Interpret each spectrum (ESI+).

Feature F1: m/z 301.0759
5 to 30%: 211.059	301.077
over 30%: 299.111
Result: Ion formula probably C18H15NaOP+. Another ion of the same compound would help confirm this. Some main peaks are unassigned, so the spectrum may be mixed. Retention time: 93 s.

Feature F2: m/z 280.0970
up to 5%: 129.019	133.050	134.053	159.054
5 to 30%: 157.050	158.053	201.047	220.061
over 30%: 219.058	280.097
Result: Ion formula probably C18H16OP+. What was isolated is the M+1 isotope of that ion. Retention time: 124 s.

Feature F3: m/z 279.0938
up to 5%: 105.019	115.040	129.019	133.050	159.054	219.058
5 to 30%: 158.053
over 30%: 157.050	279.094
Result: Ion formula probably C18H16OP+. Retention time: 125 s.

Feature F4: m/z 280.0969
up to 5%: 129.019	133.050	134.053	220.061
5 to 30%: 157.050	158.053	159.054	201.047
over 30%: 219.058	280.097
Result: Ion formula probably C18H16OP+. What was isolated is the M+1 isotope of that ion. Retention time: 145 s.

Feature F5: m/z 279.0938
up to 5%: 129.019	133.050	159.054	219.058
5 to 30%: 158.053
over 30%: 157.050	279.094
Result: Ion formula probably C18H16OP+. Retention time: 157 s.

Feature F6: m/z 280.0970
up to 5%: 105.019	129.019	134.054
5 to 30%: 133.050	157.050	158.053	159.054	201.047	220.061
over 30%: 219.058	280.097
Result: Ion formula probably C18H16OP+. What was isolated is the M+1 isotope of that ion. Retention time: 167 s.

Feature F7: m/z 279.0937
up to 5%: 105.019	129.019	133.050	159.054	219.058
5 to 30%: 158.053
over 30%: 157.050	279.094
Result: Ion formula probably C18H16OP+. Retention time: 178 s.

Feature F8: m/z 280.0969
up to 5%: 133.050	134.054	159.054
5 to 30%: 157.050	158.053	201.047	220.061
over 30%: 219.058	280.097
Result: Ion formula probably C18H16OP+. What was isolated is the M+1 isotope of that ion. Retention time: 201 s.

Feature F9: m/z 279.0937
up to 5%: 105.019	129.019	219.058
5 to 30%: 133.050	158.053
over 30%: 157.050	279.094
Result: Ion formula probably C18H16OP+. Retention time: 221 s.

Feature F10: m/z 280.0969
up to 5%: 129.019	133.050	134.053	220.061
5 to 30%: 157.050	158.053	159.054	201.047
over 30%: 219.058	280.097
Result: Ion formula probably C18H16OP+. What was isolated is the M+1 isotope of that ion. Retention time: 228 s.

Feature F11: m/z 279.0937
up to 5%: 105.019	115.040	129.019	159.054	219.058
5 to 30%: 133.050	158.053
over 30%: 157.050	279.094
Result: Ion formula probably C18H16OP+. Retention time: 255 s.

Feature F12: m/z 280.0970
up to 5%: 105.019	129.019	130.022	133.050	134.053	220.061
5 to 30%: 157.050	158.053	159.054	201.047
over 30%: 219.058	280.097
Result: Ion formula probably C18H16OP+. What was isolated is the M+1 isotope of that ion. Retention time: 265 s.

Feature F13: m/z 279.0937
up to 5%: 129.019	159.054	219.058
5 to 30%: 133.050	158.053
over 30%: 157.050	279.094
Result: Ion formula probably C18H16OP+. Retention time: 276 s.

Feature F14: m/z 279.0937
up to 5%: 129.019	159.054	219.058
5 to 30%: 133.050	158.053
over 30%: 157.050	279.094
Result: Ion formula probably C18H16OP+. Retention time: 298 s.

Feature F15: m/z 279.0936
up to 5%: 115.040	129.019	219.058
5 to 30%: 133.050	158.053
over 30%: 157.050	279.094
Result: Ion formula probably C18H16OP+. Retention time: 320 s.

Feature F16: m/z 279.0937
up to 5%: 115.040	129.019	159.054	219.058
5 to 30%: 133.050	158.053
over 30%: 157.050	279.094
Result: Ion formula probably C18H16OP+. Retention time: 341 s.

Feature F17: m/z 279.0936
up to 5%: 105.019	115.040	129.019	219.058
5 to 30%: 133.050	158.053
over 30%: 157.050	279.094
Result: Ion formula probably C18H16OP+. Retention time: 363 s.

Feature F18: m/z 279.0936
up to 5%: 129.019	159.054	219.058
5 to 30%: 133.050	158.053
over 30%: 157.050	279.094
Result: Ion formula probably C18H16OP+. Retention time: 385 s.

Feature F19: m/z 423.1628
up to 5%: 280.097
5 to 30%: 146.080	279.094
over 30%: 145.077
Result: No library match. Ranked ion formulas (unconfirmed): C17H31N2O6S2+, score 0.18. Low-mass fragments fit 145.077 C9H9N2+. Retention time: 393 s.

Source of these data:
Species: Homo sapiens
Mass spectrometer: Q Exactive
Material: cultured cells
Data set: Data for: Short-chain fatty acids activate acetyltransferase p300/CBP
